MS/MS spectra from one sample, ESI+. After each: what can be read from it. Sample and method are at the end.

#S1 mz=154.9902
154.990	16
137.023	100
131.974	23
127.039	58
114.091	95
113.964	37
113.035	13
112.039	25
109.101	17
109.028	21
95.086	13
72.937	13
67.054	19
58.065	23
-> Probably not a sample metabolite as such: iron adduct ion, FeC4H7N2O+. This scan alone may not settle the call. RT 6.7 min.

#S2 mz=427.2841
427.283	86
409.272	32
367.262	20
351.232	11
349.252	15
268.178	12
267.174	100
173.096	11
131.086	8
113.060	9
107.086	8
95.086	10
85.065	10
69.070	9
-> C27H39O4+; most likely C27H38O4 as [M+H]+. No structure assigned. Class: Steroids and steroid derivatives. RT 6.5 min.
Peak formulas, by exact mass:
- 427.283 = precursor
- 367.262 = C25H35O2+ (loss of C2H4O2)
- 351.232 = C24H31O2+ (loss of C3H8O2)
- 349.252 = C25H33O+ (loss of C2H6O3)
- 267.174 = C19H23O+ (loss of C8H16O3)
- 173.096 = C12H13O+
- 131.086 = C10H11+
- 113.060 = C6H9O2+
- 107.086 = C8H11+
- 95.086 = C7H11+
- 85.065 = C5H9O+
- 69.070 = C5H9+

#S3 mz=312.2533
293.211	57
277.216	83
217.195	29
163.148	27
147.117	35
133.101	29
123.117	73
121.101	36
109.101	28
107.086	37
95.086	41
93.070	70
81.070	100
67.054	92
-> C18H34NO3+; most likely C18H30O3 as [M+NH4]+. No structure assigned. RT 6.3 min.
Peak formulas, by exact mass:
- 277.216 = C18H29O2+ (loss of H2O + NH3)
- 217.195 = C16H25+ (loss of C2H9NO3)
- 163.148 = C12H19+ (loss of C6H15NO3)
- 147.117 = C11H15+ (loss of C7H19NO3)
- 133.101 = C10H13+ (loss of C8H21NO3)
- 123.117 = C9H15+ (loss of C9H19NO3)
- 121.101 = C9H13+ (loss of C9H21NO3)
- 109.101 = C8H13+
- 107.086 = C8H11+
- 95.086 = C7H11+
- 93.070 = C7H9+
- 81.070 = C6H9+
- 67.054 = C5H7+

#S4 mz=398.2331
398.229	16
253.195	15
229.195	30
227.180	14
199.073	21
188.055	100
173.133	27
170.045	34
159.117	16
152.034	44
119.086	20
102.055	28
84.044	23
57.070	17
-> C24H32NO4+; most likely C24H31NO4 as [M+H]+. No structure assigned. RT 6.7 min.
Ranked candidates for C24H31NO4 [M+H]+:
- CC=CC=CC1C=CC2CC(C)C=CC2C1(C)C(O)=C1C(=O)NC(C(C)O)C1=O (in silico): 0.10
- Altercrasin E, CC=CC1C=C2C=CC3CC(C)CCC3C2(C)C(=O)C12C(=O)NC(C(C)O)C2=O: 0.06
- other: 0.84
Peak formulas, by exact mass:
- 398.229 = precursor
- 253.195 = C19H25+ (loss of C5H7NO4)
- 229.195 = C17H25+ (loss of C7H7NO4)
- 227.180 = C17H23+ (loss of C7H9NO4)
- 173.133 = C13H17+
- 170.045 = C7H8NO4+
- 159.117 = C12H15+
- 152.034 = C7H6NO3+
- 119.086 = C9H11+
- 102.055 = C4H8NO2+
- 84.044 = C4H6NO+
- 57.070 = C4H9+

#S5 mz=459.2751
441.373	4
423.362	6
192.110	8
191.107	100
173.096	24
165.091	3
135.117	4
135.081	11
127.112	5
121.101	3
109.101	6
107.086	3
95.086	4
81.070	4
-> [M+H]+ of C27H38O6; a weak lead is CCCCOCCOCC(O)COc1ccc(C(C)(C)c2ccc(OCC3CO3)cc2)cc1 or something close to it. RT 6.5 min.
Ranked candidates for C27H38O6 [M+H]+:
- CCCCOCCOCC(O)COc1ccc(C(C)(C)c2ccc(OCC3CO3)cc2)cc1: 0.16
- other: 0.84
Peak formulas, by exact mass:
- 191.107 = C12H15O2+
- 173.096 = C12H13O+
- 135.081 = C9H11O+
- 127.112 = C8H15O+
- 109.101 = C8H13+

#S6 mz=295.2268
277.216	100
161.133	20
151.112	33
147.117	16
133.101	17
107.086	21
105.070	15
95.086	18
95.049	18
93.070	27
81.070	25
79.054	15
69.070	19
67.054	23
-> A weak lead: FA 18:3;O, C18H30O3, [M+H]+. RT 6.8 min.
Peak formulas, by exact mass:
- 277.216 = C18H29O2+ (loss of H2O)
- 161.133 = C12H17+ (loss of C6H14O3)
- 151.112 = C10H15O+ (loss of C8H16O2)
- 147.117 = C11H15+ (loss of C7H16O3)
- 133.101 = C10H13+ (loss of C8H18O3)
- 107.086 = C8H11+ (loss of C10H20O3)
- 105.070 = C8H9+ (loss of C10H22O3)
- 95.086 = C7H11+
- 95.049 = C6H7O+
- 93.070 = C7H9+
- 81.070 = C6H9+
- 79.054 = C6H7+
- 69.070 = C5H9+
- 67.054 = C5H7+

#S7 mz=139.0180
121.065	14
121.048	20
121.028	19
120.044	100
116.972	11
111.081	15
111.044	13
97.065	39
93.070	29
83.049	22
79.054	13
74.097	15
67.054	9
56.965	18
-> Probably not a sample metabolite as such: calcium adduct ion, CaC4H7N2O+. This scan alone may not settle the call. RT 6.4 min.

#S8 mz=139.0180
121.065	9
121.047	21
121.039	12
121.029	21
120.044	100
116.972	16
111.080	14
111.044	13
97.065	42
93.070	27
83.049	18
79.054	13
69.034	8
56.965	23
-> Probably not a sample metabolite as such: calcium adduct ion, CaC4H7N2O+. This scan alone may not settle the call. RT 6.6 min.

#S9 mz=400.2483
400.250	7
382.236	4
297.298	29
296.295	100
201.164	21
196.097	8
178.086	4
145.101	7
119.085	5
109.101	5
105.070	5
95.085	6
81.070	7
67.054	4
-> The ion is C24H34NO4+. Much of the strong signal is not assigned to this ion. RT 6.4 min.

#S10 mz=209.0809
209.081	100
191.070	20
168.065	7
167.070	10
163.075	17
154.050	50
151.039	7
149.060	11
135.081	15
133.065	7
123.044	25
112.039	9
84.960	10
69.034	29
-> The ion is C11H13O4+. RT 6.8 min.
Peak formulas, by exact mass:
- 209.081 = precursor
- 191.070 = C11H11O3+ (loss of H2O)
- 167.070 = C9H11O3+ (loss of C2H2O)
- 163.075 = C10H11O2+ (loss of CH2O2)
- 151.039 = C8H7O3+ (loss of C3H6O)
- 149.060 = C9H9O2+ (loss of C2H4O2)
- 135.081 = C9H11O+ (loss of C2H2O3)
- 133.065 = C9H9O+ (loss of C2H4O3)
- 123.044 = C7H7O2+ (loss of C4H6O2)
- 69.034 = C4H5O+ (loss of C7H8O3)

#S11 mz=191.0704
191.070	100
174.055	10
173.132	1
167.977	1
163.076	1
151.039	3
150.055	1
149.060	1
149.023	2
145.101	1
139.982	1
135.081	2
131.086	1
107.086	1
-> Probably not a sample metabolite as such: calcium adduct ion, CaC5H15N2O3+. RT 6.5 min.

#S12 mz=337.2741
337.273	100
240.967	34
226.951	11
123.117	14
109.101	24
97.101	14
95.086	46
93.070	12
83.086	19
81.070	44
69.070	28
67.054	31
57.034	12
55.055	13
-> A weak lead: MG 18:2, C21H38O4, [M+H-H2O]+. RT 6.5 min.
Peak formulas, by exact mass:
- 337.273 = precursor
- 123.117 = C9H15+
- 109.101 = C8H13+
- 97.101 = C7H13+
- 95.086 = C7H11+
- 93.070 = C7H9+
- 83.086 = C6H11+
- 81.070 = C6H9+
- 69.070 = C5H9+
- 67.054 = C5H7+
- 57.034 = C3H5O+
- 55.055 = C4H7+

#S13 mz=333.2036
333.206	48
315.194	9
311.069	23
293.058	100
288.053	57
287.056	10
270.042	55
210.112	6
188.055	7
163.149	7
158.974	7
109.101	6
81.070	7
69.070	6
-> Ion formula probably C18H30NaO4+. Much of the strong signal is not assigned to this ion. RT 6.6 min.

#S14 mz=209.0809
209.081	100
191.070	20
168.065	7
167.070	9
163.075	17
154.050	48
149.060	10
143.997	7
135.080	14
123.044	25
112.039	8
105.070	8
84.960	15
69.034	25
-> The ion is C11H13O4+. RT 6.5 min.
Peak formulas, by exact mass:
- 209.081 = precursor
- 191.070 = C11H11O3+ (loss of H2O)
- 167.070 = C9H11O3+ (loss of C2H2O)
- 163.075 = C10H11O2+ (loss of CH2O2)
- 149.060 = C9H9O2+ (loss of C2H4O2)
- 135.080 = C9H11O+ (loss of C2H2O3)
- 123.044 = C7H7O2+ (loss of C4H6O2)
- 105.070 = C8H9+ (loss of C3H4O4)
- 69.034 = C4H5O+ (loss of C7H8O3)

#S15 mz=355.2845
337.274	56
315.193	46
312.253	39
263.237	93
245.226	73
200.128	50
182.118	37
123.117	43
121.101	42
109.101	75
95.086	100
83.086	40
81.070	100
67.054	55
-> C21H39O4+; most likely C21H38O4 as [M+H]+. No structure assigned. RT 6.5 min.
Peak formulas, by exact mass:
- 337.274 = C21H37O3+ (loss of H2O)
- 263.237 = C18H31O+ (loss of C3H8O3)
- 245.226 = C18H29+ (loss of C3H10O4)
- 123.117 = C9H15+
- 121.101 = C9H13+
- 109.101 = C8H13+
- 95.086 = C7H11+
- 83.086 = C6H11+
- 81.070 = C6H9+
- 67.054 = C5H7+

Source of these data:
Organism: Alternaria
MS platform: Q Exactive
Extract: ethyl acetate
Time: 3 weeks
Method: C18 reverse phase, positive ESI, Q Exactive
Material: fungal culture extract
Title: Chemical and Genetic Fungal Diversity
Tags: LCMS, ALTERNARIA
MassIVE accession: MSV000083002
